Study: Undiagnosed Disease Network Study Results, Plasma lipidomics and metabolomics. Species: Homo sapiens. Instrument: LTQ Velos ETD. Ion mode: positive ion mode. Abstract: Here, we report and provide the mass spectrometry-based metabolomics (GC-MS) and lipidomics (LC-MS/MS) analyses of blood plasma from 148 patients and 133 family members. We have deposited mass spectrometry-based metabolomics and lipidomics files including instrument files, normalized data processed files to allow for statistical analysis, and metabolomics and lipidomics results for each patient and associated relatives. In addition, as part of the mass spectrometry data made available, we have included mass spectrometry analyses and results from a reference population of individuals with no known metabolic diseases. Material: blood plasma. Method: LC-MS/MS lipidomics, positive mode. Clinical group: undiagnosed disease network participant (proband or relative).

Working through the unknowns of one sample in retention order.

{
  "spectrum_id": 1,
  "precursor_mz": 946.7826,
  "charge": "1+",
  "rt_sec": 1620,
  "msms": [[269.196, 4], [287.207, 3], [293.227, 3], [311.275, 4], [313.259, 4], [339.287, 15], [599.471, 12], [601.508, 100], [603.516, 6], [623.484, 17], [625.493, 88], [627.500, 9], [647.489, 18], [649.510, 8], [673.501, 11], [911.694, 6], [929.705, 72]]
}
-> The ion is C61H104NO6+. A better scan would help confirm this. Some main peaks are unassigned, so the spectrum may be mixed.

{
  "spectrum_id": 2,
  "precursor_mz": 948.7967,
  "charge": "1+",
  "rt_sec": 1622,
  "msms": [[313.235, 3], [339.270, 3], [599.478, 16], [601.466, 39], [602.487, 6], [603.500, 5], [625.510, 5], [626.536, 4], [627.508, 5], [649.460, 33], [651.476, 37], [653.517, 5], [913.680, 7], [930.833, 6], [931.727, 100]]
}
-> Best ion formula, uncertain: C61H106NO6+. Some main peaks are unassigned, so the spectrum may be mixed.

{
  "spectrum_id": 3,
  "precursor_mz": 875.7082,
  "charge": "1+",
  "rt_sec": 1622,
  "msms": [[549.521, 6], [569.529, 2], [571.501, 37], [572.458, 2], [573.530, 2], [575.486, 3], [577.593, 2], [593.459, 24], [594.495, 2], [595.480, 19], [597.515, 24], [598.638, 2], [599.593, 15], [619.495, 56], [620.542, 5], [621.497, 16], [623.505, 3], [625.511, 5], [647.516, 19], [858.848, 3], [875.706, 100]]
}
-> Best ion formula, uncertain: C55H96NaO6+. A better scan would help confirm this.

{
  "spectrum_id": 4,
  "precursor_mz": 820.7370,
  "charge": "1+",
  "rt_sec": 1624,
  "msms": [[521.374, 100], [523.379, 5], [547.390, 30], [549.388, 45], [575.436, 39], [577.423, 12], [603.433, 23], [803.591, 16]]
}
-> The ion is C51H98NO6+. A better scan would help confirm this. Some main peaks are unassigned, so the spectrum may be mixed.

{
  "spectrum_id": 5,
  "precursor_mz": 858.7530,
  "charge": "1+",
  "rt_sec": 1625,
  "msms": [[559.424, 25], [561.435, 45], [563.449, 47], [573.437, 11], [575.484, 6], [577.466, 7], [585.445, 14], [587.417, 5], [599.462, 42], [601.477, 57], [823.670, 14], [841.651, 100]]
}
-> Best ion formula, uncertain: C54H100NO6+.

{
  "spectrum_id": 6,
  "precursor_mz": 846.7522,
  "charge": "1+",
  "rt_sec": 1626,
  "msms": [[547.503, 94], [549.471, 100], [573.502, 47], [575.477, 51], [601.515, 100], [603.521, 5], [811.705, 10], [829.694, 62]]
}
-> The ion is C53H100NO6+. A better scan would help confirm this.

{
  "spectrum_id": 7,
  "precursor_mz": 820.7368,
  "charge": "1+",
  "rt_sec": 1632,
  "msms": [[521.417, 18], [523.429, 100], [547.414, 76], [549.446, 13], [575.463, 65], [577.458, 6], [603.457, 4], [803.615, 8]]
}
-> Best ion formula, uncertain: C51H98NO6+. A better scan would help confirm this. Some main peaks are unassigned, so the spectrum may be mixed.

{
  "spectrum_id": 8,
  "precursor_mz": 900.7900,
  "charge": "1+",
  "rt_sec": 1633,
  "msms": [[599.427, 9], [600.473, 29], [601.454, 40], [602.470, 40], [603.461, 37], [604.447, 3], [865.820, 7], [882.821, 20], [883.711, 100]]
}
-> The ion is C57H104NO6+. What was isolated is the M+2 isotope of that ion.

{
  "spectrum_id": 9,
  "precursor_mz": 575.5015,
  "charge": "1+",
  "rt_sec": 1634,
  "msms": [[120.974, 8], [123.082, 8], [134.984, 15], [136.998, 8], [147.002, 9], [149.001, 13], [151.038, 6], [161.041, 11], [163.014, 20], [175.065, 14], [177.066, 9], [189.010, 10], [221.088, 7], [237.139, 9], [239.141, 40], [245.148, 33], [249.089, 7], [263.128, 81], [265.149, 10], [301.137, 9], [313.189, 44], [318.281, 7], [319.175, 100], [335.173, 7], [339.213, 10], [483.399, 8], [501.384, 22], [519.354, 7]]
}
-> The ion is C37H67O4+. A better scan would help confirm this. Some main peaks are unassigned, so the spectrum may be mixed.

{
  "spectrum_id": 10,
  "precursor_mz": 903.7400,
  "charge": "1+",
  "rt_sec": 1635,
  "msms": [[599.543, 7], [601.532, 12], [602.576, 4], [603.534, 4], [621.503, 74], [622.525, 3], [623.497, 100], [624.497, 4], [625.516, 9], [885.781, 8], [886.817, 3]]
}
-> The ion is C57H100NaO6+. A better scan would help confirm this.

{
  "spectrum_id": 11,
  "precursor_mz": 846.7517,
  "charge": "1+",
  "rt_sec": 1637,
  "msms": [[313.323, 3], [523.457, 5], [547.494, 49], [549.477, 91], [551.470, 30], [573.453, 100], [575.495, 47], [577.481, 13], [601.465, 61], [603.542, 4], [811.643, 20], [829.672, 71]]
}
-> Best ion formula, uncertain: C53H100NO6+. Some main peaks are unassigned, so the spectrum may be mixed.

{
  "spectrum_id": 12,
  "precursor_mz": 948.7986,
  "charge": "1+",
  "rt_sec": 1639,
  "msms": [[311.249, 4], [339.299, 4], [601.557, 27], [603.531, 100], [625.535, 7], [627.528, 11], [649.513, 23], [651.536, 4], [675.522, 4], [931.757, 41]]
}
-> Best ion formula, uncertain: C61H106NO6+. A better scan would help confirm this.

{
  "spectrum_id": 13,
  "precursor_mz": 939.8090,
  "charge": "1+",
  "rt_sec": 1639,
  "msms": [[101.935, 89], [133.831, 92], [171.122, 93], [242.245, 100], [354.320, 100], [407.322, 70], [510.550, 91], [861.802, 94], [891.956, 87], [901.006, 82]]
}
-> Best ion formula, uncertain: C59H107N2O6+. This ion alone may not settle the call.

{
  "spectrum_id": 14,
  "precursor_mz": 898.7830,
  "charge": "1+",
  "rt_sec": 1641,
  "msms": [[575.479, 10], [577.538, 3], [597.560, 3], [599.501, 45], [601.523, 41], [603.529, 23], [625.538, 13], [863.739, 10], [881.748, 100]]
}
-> Best ion formula, uncertain: C57H104NO6+.

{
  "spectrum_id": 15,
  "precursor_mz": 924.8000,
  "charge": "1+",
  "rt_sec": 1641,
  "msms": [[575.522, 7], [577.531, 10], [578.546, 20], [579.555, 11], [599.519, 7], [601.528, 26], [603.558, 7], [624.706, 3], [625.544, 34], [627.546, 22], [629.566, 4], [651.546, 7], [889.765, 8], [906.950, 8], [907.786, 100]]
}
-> The ion is C59H106NO6+.

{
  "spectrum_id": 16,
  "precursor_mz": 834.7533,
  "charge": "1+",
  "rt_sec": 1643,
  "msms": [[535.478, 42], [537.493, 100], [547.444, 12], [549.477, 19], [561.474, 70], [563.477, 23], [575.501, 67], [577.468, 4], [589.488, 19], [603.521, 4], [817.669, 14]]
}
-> The ion is C52H100NO6+. A better scan would help confirm this.

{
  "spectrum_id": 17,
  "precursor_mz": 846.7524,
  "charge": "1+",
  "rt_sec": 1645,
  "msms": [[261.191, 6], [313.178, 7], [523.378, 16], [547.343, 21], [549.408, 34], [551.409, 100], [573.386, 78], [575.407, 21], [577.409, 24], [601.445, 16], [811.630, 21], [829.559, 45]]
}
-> Best ion formula, uncertain: C53H100NO6+. Some main peaks are unassigned, so the spectrum may be mixed.

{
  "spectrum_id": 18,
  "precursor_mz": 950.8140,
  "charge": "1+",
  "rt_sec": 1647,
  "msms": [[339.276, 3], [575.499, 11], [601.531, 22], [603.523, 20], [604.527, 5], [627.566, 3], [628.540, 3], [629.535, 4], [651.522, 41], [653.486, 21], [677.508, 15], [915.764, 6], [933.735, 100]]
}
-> Best ion formula, uncertain: C61H108NO6+. Some main peaks are unassigned, so the spectrum may be mixed.

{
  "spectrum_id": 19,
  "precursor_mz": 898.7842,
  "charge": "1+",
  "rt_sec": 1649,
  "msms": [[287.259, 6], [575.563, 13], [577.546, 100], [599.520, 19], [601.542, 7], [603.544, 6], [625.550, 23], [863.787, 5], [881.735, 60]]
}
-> Best ion formula, uncertain: C57H104NO6+.
